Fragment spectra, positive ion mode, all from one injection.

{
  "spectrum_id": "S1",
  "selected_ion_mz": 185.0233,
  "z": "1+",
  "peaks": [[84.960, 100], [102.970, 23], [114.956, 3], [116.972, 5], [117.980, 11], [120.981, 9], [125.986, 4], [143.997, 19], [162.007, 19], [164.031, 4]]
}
Likely calcium adduct ion: CaC5H9N2O3+. Confidence 0.93. Retention 228 s.

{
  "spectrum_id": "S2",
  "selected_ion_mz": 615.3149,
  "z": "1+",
  "peaks": [[148.073, 31, "C7H11NNaO+"], [190.084, 32, "C9H13NNaO2+"], [202.084, 100, "C10H13NNaO2+"], [313.152, 27], [325.152, 26], [365.147, 18], [366.155, 32], [490.232, 24], [491.238, 17, "C26H34N3NaO5+•"], [615.316, 68, "C33H44N4NaO6+ precursor"]]
}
[M+Na]+ of C33H44N4O6; best candidate, uncertain: Urobilinogen, CCC1=C(C)C(Cc2[nH]c(Cc3[nH]c(CC4NC(=O)C(C)=C4CC)c(C)c3CCC(=O)O)c(CCC(=O)O)c2C)NC1=O. Likely class: Tetrapyrroles and derivatives. Confidence 0.64. Retention 228 s.
Candidates for C33H44N4O6 [M+Na]+, with the chance of each: 64% Urobilinogen, CCC1=C(C)C(Cc2[nH]c(Cc3[nH]c(CC4NC(=O)C(C)=C4CC)c(C)c3CCC(=O)O)c(CCC(=O)O)c2C)NC1=O | 4% CCC1=C(C)C(Cc2[nH]c(Cc3[nH]c(CC4NC(=O)C(CC)=C4C)c(C)c3CCC(=O)O)c(CCC(=O)O)c2C)NC1=O | 32% something else

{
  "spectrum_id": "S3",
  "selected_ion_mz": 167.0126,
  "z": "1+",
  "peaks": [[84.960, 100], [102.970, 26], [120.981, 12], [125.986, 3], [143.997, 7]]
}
Likely inorganic or metal-containing ion. Confidence 0.80. Retention 230 s.

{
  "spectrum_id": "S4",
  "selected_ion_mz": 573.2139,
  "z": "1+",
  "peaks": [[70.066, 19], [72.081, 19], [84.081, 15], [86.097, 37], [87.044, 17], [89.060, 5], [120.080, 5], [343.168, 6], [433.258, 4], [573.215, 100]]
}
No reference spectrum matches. Formula: undetermined. Fragments with one fitting formula: 120.080 C8H10N+, 89.060 C4H9O2+, 87.044 C4H7O2+, 86.097 C5H12N+, 84.081 C5H10N+, 72.081 C4H10N+, 70.066 C4H8N+. Retention 230 s.

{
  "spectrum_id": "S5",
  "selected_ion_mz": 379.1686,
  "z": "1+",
  "peaks": [[81.070, 24, "C6H9+"], [91.054, 55, "C7H7+"], [95.086, 17, "C7H11+"], [99.055, 20, "C4H7N2O+"], [127.075, 15, "C7H11O2+"], [132.048, 18, "C5H10NOS+"], [142.086, 22, "C7H12NO2+"], [159.059, 44, "C6H11N2OS+"], [184.097, 15, "C9H14NO3+"], [379.169, 100, "C19H27N2O4S+ precursor"]]
}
Ion formula probably C19H27N2O4S+. Confidence 0.84. Retention 231 s.
Candidates for C19H28N2O5S [M+H-H2O]+, with the chance of each: 20% CC(C)(CO)C(O)C(=O)NCCC(=O)NCCSC(=O)Cc1ccccc1 (in silico) | 80% something else

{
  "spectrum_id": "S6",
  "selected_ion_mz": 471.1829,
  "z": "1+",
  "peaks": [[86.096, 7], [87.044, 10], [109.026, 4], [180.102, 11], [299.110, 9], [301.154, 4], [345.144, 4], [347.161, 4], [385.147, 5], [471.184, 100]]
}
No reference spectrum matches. Formula: undetermined. Fragments with one fitting formula: 87.044 C4H7O2+, 86.096 C5H12N+. Retention 232 s.

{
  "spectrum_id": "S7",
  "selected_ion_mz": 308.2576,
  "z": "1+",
  "peaks": [[81.070, 22, "C6H9+"], [82.065, 30], [93.070, 20, "C7H9+"], [95.086, 14, "C7H11+"], [97.101, 14, "C7H13+"], [107.086, 20, "C8H11+"], [263.081, 33], [281.092, 19], [290.247, 16, "C19H32NO+ (H2O lost)"], [308.258, 100, "C19H34NO2+ precursor"]]
}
The ion is C19H34NO2+. This scan alone may not settle the call. Confidence 0.91. Retention 233 s.

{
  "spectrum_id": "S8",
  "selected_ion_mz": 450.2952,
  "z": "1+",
  "peaks": [[81.070, 7, "C6H9+"], [86.097, 3, "C5H12N+"], [87.044, 13, "C4H7O2+"], [95.060, 11, "C5H7N2+"], [110.071, 59, "C5H8N3+"], [112.087, 6, "C5H10N3+"], [156.077, 31, "C6H10N3O2+"], [404.291, 25, "C23H38N3O3+ (CH2O2 lost)"], [406.308, 3, "C23H40N3O3+ (CO2 lost)"], [450.297, 100, "C24H40N3O5+ precursor"]]
}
Ion formula probably C24H40N3O5+. Confidence 0.58. Retention 233 s.
